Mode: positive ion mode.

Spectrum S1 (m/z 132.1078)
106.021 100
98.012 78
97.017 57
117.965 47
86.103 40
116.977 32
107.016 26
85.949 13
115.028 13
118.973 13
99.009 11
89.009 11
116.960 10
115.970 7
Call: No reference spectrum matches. No confident formula. Mass differences fit CH2O2 to 86.103. RT = 4.6 min

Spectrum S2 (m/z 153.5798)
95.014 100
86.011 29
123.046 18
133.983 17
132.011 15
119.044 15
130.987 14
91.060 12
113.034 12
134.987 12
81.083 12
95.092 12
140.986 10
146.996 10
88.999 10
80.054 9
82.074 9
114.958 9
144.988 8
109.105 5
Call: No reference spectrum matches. No confident formula. RT = 3.0 min

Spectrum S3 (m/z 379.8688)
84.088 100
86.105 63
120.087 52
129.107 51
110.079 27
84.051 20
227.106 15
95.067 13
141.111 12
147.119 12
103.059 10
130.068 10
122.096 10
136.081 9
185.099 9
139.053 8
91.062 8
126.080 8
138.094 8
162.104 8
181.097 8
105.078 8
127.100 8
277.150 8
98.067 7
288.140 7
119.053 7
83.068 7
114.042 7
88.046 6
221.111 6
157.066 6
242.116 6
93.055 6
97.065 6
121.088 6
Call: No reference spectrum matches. No confident formula. RT = 2.4 min

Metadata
Source: Mus musculus
Acquired on: impact
Preparation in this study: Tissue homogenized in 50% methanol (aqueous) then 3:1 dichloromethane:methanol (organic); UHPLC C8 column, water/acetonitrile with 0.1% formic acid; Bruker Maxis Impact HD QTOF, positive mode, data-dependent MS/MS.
Treatment: uninfected control
Extract: aqueous (50% methanol)
Material: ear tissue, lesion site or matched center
Time: 8 weeks post-infection
Project: Leishmania major ear infection Apr 2017
